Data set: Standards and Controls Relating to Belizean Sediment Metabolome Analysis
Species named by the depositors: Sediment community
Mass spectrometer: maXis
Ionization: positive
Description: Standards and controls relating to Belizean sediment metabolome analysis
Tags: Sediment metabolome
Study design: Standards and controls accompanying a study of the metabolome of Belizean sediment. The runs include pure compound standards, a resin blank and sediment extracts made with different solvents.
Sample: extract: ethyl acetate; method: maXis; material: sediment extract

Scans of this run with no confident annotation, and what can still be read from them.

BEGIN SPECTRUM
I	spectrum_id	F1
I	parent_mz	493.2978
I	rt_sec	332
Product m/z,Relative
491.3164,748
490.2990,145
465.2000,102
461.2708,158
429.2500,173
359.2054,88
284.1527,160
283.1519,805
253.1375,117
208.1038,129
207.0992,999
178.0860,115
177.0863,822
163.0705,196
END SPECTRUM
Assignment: Neutral losses: CH4O to 461.2708.

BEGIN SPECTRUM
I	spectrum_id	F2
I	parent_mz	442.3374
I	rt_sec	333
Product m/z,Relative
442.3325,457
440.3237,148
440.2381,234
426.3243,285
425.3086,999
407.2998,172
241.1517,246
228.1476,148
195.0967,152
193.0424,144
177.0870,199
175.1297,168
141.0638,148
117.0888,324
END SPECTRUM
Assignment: Neutral losses: NH3 to 425.3086.

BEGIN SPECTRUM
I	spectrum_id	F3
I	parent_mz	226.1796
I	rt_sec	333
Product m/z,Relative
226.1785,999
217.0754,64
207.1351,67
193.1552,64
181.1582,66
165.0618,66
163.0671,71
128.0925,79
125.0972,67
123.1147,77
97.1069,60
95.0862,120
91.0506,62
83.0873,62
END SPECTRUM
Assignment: Best ion formula, uncertain: C13H24NO2+.

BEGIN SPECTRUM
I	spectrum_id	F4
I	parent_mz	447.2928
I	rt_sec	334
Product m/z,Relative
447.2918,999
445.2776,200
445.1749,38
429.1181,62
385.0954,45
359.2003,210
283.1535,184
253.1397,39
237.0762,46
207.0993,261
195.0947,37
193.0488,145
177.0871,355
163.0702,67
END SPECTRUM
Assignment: Best ion formula, uncertain: C21H44NaO8+. Another ion of the same compound would help confirm this.

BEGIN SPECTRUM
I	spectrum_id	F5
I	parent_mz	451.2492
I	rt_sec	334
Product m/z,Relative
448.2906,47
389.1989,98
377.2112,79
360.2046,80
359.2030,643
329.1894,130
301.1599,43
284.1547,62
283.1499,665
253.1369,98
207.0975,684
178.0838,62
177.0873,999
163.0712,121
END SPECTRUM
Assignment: Best ion formula, uncertain: C17H35N6O8+. Confidence 0.57.
Candidates for C17H34N6O8 [M+H]+, with the chance of each: COCOCN(COC)c1nc(N(COC)COC)nc(N(COC)COCOC)n1 (0.17) | something else (0.83)
Fragment ions: 389.1989 = C16H29N4O7+ (CH6N2O lost) | 377.2112 = C14H29N6O6+ (C3H6O2 lost) | 359.2030 = C16H29N3O6+• | 301.1599 = C11H21N6O4+ | 283.1499 = C13H21N3O4+• | 253.1369 = C9H21N2O6+ | 207.0975 = C8H11N6O+ | 177.0873 = C7H9N6+ | 163.0712 = C6H7N6+

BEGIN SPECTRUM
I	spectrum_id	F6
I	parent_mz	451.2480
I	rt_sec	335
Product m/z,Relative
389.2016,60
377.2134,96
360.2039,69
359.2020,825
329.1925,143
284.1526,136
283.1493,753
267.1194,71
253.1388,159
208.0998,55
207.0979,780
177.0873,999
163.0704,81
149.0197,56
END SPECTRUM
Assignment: Best ion formula, uncertain: C17H35N6O8+. Confidence 0.57.
Candidates for C17H34N6O8 [M+H]+, with the chance of each: COCOCN(COC)c1nc(N(COC)COC)nc(N(COC)COCOC)n1 (0.17) | something else (0.83)
Fragment ions: 389.2016 = C16H29N4O7+ (CH6N2O lost) | 359.2020 = C14H27N6O5+ (C3H8O3 lost) | 329.1925 = C15H27N3O5+• | 207.0979 = C8H11N6O+ | 177.0873 = C7H9N6+ | 163.0704 = C5H11N2O4+

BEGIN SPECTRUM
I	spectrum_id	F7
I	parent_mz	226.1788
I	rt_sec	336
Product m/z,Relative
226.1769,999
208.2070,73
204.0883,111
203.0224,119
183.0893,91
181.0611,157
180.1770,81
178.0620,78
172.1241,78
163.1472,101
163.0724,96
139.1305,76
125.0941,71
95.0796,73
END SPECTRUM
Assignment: Small ions: 163.1472 C12H19+.

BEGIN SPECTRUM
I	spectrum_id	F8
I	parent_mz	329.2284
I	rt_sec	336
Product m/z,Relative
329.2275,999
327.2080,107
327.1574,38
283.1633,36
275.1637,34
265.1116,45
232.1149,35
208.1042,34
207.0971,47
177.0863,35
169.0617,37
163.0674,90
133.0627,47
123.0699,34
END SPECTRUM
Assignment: Best ion formula, uncertain: C16H34NaO5+. Another ion of the same compound would help confirm this.

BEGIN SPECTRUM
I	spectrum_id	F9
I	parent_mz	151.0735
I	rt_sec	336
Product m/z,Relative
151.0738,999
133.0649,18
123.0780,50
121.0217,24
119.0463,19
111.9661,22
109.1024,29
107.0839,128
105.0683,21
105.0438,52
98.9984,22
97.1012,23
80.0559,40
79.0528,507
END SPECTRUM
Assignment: Neutral losses: CO2 to 107.0839. Small ions: 105.0438 C6H5N2+.

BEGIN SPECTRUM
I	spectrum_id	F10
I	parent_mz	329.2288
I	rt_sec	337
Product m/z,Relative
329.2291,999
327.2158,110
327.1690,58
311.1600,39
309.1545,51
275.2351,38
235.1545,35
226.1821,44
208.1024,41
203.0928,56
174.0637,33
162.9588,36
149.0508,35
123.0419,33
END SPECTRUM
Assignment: Best ion formula, uncertain: C16H34NaO5+. Another ion of the same compound would help confirm this.

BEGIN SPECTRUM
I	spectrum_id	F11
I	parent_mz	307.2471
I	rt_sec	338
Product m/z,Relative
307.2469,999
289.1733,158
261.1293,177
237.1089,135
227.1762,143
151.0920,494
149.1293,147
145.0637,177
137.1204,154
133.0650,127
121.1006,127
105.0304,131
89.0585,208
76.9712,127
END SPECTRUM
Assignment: Best ion formula, uncertain: C16H35O5+. This scan alone may not settle the call. Some main peaks are unassigned, so the spectrum may be mixed.

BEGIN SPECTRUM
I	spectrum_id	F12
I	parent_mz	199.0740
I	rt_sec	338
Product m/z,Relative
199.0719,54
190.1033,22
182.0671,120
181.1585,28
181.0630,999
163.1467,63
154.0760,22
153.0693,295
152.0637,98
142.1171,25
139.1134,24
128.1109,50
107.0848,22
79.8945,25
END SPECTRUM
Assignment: Best ion formula, uncertain: C13H11O2+. Confidence 0.57.
Candidates for C13H10O2 [M+H]+, with the chance of each: 2-phenylbenzoic acid, O=C(O)c1ccccc1-c1ccccc1 (0.26) | something else (0.74)
Fragment ions: 199.0719 = precursor | 181.0630 = C13H9O+ (H2O lost) | 153.0693 = C12H9+ (CH2O2 lost)

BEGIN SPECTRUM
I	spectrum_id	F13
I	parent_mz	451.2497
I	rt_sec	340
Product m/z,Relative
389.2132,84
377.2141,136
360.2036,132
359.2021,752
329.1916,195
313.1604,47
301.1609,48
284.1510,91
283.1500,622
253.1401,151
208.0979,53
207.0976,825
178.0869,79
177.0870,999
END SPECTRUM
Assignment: Best ion formula, uncertain: C17H35N6O8+. Confidence 0.57.
Candidates for C17H34N6O8 [M+H]+, with the chance of each: COCOCN(COC)c1nc(N(COC)COC)nc(N(COC)COCOC)n1 (0.17) | something else (0.83)
Fragment ions: 359.2021 = C14H27N6O5+ (C3H8O3 lost) | 329.1916 = C13H25N6O4+ | 283.1500 = C13H21N3O4+• | 253.1401 = C12H19N3O3+• | 207.0976 = C8H11N6O+ | 177.0870 = C7H9N6+

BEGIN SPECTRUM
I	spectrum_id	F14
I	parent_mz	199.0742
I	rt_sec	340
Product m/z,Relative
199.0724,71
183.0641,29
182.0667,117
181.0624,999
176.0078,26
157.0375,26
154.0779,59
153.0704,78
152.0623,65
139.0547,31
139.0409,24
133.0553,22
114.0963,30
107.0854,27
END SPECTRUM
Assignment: Neutral losses: H2O to 181.0624. Formula candidates: C5H15N2O4S+ 0.61. The first would be C5H14N2O4S as [M+H]+.

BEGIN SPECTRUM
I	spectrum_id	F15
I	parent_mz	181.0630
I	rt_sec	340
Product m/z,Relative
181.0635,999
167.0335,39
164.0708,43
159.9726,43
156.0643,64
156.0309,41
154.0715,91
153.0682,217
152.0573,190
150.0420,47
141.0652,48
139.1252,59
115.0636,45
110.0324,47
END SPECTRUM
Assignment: Neutral losses: CO to 153.0682.

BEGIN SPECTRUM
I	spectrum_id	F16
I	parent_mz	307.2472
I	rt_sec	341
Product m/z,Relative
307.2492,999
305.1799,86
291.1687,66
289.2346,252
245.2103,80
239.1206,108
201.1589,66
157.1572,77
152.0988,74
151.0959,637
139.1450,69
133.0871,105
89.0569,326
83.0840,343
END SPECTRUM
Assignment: Neutral losses: H2O to 289.2346.

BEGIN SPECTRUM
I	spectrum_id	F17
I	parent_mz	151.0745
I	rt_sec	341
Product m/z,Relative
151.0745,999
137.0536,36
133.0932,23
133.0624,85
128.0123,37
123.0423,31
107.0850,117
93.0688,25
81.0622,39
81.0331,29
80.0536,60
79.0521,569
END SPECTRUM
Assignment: C9H11O2+; most likely C9H10O2 as [M+H]+. No structure assigned.

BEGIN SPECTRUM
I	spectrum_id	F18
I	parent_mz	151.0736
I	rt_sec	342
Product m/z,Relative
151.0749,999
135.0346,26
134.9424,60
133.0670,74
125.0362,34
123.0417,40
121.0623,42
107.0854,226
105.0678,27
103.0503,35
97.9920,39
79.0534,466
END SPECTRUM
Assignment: C9H11O2+; most likely C9H10O2 as [M+H]+. No structure assigned. Confidence 0.86.
Candidates for C9H10O2 [M+H]+, with the chance of each: 4-ethylbenzoic-acid, CCc1ccc(C(=O)O)cc1 (0.11) | 2,4-dimethylbenzoic acid, Cc1ccc(C(=O)O)c(C)c1 (0.04) | something else (0.85)
Fragment ions: 151.0749 = precursor | 107.0854 = C8H11+ (CO2 lost) | 79.0534 = C6H7+ (C3H4O2 lost)

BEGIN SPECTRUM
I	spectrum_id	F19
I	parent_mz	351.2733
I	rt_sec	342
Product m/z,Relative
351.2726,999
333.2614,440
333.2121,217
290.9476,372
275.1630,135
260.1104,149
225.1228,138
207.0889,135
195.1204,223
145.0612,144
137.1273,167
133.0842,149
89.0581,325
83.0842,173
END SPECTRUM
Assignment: Best ion formula, uncertain: C18H39O6+.

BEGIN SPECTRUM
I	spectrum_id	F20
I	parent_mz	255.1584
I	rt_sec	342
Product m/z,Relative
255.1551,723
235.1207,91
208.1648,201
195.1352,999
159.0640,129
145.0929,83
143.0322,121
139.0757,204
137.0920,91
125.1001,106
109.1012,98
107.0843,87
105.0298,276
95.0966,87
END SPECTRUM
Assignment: Small ions: 107.0843 C8H11+.

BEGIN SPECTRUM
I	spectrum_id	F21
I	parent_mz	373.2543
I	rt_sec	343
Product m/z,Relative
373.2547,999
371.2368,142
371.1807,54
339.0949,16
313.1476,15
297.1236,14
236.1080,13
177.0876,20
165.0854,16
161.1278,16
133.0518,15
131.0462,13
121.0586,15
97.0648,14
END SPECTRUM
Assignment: Best ion formula, uncertain: C18H38NaO6+. Another ion of the same compound would help confirm this.

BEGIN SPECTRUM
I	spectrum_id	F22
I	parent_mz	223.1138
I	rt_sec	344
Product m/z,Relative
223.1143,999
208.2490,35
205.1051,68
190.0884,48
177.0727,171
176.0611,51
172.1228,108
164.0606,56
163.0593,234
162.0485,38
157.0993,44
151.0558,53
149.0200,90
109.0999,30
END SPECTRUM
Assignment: Small ions: 109.0999 C8H13+.

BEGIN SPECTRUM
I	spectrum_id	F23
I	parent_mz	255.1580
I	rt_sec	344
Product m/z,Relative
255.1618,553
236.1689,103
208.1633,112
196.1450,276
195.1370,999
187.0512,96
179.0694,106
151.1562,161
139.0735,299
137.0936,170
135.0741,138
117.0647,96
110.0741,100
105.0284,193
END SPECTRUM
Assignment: Neutral losses: C2H4O2 to 195.1370.

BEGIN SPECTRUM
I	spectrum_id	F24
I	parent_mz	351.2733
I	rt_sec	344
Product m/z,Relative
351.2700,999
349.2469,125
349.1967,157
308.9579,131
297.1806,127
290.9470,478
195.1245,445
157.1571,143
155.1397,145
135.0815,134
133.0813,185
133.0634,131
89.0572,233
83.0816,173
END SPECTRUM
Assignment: Best ion formula, uncertain: C18H39O6+. Some main peaks are unassigned, so the spectrum may be mixed.

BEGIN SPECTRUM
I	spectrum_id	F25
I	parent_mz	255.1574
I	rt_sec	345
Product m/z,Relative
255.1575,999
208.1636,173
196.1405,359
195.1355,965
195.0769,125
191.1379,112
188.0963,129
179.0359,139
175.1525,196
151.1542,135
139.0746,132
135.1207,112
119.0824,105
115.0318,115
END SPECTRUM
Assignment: Best ion formula, uncertain: C14H23O4+. This scan alone may not settle the call. Some main peaks are unassigned, so the spectrum may be mixed.

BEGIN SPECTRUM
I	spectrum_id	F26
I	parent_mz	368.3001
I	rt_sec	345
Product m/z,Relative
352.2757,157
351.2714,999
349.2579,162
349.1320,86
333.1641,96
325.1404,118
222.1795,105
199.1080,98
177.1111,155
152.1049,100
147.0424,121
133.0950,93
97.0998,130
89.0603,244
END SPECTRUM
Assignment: Best ion formula, uncertain: C18H42NO6+. Another ion of the same compound would help confirm this. Confidence 0.70.
Fragment ions: 351.2714 = C18H39O6+ (NH3 lost) | 177.1111 = C8H17O4+ | 97.0998 = C7H13+

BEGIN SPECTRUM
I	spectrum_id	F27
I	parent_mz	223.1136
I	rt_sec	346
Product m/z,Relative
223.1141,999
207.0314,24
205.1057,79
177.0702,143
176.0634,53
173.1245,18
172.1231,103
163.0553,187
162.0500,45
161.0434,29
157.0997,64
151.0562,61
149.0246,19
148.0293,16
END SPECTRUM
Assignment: Best ion formula, uncertain: C13H19OS+. The call may need more than this one scan.

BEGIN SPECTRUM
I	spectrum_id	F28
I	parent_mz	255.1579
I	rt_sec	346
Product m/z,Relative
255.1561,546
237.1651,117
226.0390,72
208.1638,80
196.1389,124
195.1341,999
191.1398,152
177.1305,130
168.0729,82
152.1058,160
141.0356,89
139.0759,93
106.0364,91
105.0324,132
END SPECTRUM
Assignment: Composition C14H23O4+; not identified further. This scan alone may not settle the call. Some main peaks are unassigned, so the spectrum may be mixed.

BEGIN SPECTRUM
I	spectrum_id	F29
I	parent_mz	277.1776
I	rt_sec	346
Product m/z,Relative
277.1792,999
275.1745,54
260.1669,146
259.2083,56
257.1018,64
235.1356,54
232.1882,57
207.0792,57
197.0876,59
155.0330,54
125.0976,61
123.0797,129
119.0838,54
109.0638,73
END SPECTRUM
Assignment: Small ions: 123.0797 C8H11O+, 109.0638 C7H9O+.
